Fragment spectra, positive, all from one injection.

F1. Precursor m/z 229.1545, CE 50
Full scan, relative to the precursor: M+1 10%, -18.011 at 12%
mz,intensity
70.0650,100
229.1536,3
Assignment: Ion C11H21N2O3+, likely [M+H]+ of C11H20N2O3; structure open. Confidence 0.74. Retention time: 1029 s.
Ranked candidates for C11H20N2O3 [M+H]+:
- Pro-ile, CCC(C)C(NC(=O)C1CCCN1)C(=O)O, p=0.15
- none of these, p=0.85
Peaks:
- 229.1536 = precursor
- 70.0650 = C4H8N+ (loss of C7H13NO3)

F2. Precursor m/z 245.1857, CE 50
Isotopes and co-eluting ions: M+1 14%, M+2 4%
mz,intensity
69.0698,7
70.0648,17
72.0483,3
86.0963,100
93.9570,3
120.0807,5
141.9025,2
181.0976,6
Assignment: [M+H]+ of C12H24N2O3; a weak lead is H-Leu-Ile-OH, CCC(C)C(NC(=O)C(N)CC(C)C)C(=O)O or something close to it. Class: Carboxylic acids and derivatives. Confidence 0.58. Retention time: 1028 s.
Peaks:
- 120.0807 = C8H10N+ (loss of C4H15NO3)
- 86.0963 = C5H12N+ (loss of C7H13NO3)
- 70.0648 = C4H8N+ (loss of C8H17NO3)
- 69.0698 = C5H9+ (loss of C7H16N2O3)

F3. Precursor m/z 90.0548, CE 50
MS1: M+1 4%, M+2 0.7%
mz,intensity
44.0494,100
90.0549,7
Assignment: Tentatively Alanine, CC(N)C(=O)O (C3H7NO2, [M+H]+). Confidence 0.51. Retention time: 1029 s.
Ranked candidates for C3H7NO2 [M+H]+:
- Alanine, CC(N)C(=O)O, p=0.51
- Sarcosine, CNCC(=O)O, p=0.13
- none of these, p=0.36
Peaks:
- 90.0549 = precursor
- 44.0494 = C2H6N+ (loss of CH2O2)

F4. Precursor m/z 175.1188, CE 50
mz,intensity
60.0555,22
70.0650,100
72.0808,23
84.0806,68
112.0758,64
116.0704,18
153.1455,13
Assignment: Likely Arginine, NC(N)=NCCCC(N)C(=O)O (C6H14N4O2, [M+H]+). Confidence 0.75. The spectrum may be mixed. Retention time: 1030 s.
Ranked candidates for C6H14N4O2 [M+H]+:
- Arginine, NC(N)=NCCCC(N)C(=O)O, p=0.75
- none of these, p=0.25
Peaks:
- 116.0704 = C5H10NO2+ (*CCCC(N)C(=O)O)
- 84.0806 = C5H10N+ (loss of CH5N3O2)
- 72.0808 = C4H10N+ (loss of C2H5N3O2)
- 70.0650 = C4H8N+ (loss of C2H7N3O2)

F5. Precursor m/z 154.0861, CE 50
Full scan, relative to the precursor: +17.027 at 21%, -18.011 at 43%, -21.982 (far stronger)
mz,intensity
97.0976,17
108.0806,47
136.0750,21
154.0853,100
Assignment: Ion C8H12NO2+, likely [M+H]+ of C8H11NO2; structure open. Confidence 0.77. Retention time: 1030 s.
Peaks:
- 154.0853 = precursor
- 136.0750 = C8H10NO+ (loss of H2O)
- 108.0806 = C7H10N+ (loss of CH2O2)

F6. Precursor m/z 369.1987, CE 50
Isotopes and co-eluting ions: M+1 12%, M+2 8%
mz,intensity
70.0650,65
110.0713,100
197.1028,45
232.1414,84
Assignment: Ion C14H25N8O4+, likely [M+H]+ of C14H24N8O4; structure open. Confidence 0.97. Retention time: 1028 s.
Ranked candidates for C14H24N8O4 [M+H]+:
- NCC(=O)NC(CCCN=C(N)N)C(=O)NC(Cc1cnc[nH]1)C(=O)O, p=0.13
- NC(N)=NCCCC(N)C(=O)NCC(=O)NC(Cc1cnc[nH]1)C(=O)O, p=0.09
- none of these, p=0.78
Peaks:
- 197.1028 = C8H13N4O2+ (loss of C6H12N4O2)
- 110.0713 = C5H8N3+
- 70.0650 = C4H8N+

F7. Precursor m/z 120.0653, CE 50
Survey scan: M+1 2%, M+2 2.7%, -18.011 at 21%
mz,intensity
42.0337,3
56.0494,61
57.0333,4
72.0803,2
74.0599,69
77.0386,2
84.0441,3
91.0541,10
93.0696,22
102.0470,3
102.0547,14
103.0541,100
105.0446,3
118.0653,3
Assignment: The ion is C4H10NO3+. Confidence 1.00. Retention time: 1030 s.
Peaks:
- 102.0547 = C4H8NO2+ (loss of H2O)
- 74.0599 = C3H8NO+ (loss of CH2O2)
- 56.0494 = C3H6N+ (loss of CH2O2 + H2O)

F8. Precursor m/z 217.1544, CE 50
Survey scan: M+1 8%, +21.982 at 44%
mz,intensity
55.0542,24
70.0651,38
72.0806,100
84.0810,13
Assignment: Ion C10H21N2O3+, likely [M+H]+ of C10H20N2O3; structure open. Confidence 0.87. Retention time: 1029 s.
Ranked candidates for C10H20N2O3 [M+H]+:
- Valylvaline, CC(C)C(N)C(=O)NC(C(=O)O)C(C)C, p=0.13
- none of these, p=0.87
Peaks:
- 84.0810 = C5H10N+ (loss of C5H11NO3)
- 72.0806 = C4H10N+ (loss of C6H11NO3)
- 70.0651 = C4H8N+ (loss of C6H13NO3)
- 55.0542 = C4H7+ (loss of C6H14N2O3)

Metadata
MS platform: Thermo Orbitrap Exploris 240
Sample: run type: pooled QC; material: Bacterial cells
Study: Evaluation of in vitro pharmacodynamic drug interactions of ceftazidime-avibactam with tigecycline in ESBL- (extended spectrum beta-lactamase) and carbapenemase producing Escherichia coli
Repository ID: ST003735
